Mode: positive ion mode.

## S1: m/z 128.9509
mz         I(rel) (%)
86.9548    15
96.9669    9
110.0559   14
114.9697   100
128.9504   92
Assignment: Tentative composition C2H3Cl2O2+. Some main peaks are unassigned, so the spectrum may be mixed. RT = 10.5 min

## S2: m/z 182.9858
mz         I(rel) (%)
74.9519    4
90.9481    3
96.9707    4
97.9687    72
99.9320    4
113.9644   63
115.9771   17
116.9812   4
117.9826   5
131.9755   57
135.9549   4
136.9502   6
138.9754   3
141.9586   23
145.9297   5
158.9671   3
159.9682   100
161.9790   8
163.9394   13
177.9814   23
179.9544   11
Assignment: Reads as inorganic or metal-containing ion. RT = 10.5 min

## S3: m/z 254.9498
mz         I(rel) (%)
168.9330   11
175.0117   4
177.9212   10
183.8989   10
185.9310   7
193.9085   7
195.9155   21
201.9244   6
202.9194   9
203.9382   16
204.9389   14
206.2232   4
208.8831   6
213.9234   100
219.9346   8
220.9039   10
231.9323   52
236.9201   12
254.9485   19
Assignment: Tentative composition C7H6Cl3N2O2+. This scan alone may not settle the call. RT = 10.5 min

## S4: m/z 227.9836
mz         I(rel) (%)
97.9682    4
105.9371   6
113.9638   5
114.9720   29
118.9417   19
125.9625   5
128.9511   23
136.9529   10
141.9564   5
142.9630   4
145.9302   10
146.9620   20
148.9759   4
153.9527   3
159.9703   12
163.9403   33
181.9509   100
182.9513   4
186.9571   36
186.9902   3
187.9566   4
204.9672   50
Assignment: Reads as inorganic or metal-containing ion. RT = 10.5 min

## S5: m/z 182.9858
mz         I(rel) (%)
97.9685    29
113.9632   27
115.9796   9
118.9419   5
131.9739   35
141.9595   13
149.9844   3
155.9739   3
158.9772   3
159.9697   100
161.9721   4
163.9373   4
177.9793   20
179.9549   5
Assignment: Reads as inorganic or metal-containing ion. RT = 10.5 min

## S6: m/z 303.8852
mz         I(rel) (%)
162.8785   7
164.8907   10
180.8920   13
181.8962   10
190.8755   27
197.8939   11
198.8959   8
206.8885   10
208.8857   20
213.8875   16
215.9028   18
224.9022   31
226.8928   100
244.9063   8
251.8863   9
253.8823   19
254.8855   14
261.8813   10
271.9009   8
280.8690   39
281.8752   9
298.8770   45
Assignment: Reads as inorganic or metal-containing ion. RT = 10.5 min

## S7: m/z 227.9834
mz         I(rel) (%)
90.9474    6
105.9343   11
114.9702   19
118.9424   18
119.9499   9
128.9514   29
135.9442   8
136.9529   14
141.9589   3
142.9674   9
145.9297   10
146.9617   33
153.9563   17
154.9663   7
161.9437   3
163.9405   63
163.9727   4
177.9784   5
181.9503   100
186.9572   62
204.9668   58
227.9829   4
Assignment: Reads as inorganic or metal-containing ion. RT = 10.5 min

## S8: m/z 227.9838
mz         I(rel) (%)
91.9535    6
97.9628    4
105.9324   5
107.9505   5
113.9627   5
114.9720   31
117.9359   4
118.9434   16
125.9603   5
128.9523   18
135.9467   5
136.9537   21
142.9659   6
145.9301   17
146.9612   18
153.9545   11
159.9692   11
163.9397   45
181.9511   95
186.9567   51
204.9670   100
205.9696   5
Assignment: Reads as inorganic or metal-containing ion. RT = 10.5 min

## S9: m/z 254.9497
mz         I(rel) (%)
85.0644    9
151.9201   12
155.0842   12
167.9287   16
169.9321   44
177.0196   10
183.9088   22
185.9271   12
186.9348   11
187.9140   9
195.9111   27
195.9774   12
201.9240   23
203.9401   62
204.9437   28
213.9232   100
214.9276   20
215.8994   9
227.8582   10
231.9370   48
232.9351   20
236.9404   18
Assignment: Reads as inorganic or metal-containing ion. RT = 10.5 min

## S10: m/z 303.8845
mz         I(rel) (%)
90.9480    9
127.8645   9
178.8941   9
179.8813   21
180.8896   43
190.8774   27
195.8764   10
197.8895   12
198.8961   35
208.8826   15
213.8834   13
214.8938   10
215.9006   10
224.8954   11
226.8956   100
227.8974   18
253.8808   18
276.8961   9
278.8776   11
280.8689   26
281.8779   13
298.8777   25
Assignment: Tentative composition C4H5Cl2KNO6S+. This scan alone may not settle the call. RT = 10.5 min

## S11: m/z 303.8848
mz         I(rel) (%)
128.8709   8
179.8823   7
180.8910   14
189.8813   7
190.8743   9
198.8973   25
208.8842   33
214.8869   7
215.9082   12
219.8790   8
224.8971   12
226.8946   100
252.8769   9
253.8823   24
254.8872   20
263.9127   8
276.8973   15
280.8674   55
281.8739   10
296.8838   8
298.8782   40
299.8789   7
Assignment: Reads as inorganic or metal-containing ion. RT = 10.5 min

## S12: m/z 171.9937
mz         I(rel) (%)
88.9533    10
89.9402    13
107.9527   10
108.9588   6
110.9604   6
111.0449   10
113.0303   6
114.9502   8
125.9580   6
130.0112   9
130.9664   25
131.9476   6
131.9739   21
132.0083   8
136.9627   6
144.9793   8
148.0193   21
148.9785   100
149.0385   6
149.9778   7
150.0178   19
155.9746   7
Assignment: Reads as inorganic or metal-containing ion. This scan alone may not settle the call. RT = 10.6 min

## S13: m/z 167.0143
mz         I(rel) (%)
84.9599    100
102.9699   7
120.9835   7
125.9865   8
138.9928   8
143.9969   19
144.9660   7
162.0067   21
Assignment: Reads as manganese adduct ion (MnC6H10NO+). RT = 10.6 min

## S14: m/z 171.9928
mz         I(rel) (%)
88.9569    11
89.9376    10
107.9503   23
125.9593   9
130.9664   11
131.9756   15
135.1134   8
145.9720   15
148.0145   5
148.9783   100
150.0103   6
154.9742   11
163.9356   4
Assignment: Reads as inorganic or metal-containing ion. RT = 10.6 min

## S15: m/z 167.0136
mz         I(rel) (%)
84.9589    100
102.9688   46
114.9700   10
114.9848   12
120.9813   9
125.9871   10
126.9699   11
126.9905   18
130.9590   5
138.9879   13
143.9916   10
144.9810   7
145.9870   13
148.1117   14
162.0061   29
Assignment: Reads as calcium adduct ion (CaC5H7N2O2+). This scan alone may not settle the call. RT = 10.6 min

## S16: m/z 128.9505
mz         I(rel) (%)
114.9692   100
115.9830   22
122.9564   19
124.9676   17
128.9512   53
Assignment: Tentative composition C2H3Cl2O2+. This scan alone may not settle the call. Some main peaks are unassigned, so the spectrum may be mixed. RT = 10.6 min

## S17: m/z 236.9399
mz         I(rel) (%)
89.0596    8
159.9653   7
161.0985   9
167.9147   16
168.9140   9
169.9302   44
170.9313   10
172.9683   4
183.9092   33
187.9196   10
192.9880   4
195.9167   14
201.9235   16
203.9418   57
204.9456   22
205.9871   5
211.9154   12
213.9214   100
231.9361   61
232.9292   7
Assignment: Reads as inorganic or metal-containing ion. RT = 10.7 min

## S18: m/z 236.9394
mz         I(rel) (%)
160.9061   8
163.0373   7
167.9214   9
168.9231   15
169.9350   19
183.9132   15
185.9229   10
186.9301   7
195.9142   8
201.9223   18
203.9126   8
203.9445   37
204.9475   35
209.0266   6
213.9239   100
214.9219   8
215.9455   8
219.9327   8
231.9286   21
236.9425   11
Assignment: Reads as inorganic or metal-containing ion. This scan alone may not settle the call. RT = 10.7 min

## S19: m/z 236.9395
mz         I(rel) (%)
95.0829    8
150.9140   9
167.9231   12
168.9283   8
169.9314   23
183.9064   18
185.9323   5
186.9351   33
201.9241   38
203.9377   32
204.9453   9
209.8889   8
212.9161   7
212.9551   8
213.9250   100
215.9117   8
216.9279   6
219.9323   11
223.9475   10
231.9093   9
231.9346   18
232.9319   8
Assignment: Reads as inorganic or metal-containing ion. This scan alone may not settle the call. RT = 10.7 min

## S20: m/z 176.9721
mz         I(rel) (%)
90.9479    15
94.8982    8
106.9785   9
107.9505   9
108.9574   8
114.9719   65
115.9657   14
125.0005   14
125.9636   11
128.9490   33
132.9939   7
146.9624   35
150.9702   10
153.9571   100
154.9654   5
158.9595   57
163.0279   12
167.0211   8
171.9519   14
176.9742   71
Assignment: Reads as inorganic or metal-containing ion. RT = 10.9 min

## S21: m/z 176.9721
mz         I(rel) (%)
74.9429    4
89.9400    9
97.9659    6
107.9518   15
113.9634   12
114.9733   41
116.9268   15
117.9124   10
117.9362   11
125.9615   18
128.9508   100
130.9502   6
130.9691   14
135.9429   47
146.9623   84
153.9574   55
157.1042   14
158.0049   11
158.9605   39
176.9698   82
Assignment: Reads as inorganic or metal-containing ion. RT = 10.9 min

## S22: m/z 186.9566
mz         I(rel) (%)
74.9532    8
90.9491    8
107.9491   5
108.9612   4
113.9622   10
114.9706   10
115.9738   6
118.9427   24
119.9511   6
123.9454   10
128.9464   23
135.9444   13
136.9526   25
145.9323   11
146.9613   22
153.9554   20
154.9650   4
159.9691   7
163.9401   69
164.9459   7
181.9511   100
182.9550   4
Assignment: Reads as inorganic or metal-containing ion. RT = 10.9 min

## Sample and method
Species: Homo sapiens
MS platform: maXis
Study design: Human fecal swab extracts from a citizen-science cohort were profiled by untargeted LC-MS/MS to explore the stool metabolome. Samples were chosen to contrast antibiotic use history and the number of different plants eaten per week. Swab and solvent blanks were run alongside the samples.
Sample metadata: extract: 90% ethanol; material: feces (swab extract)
Data set: AMG 500 09202016
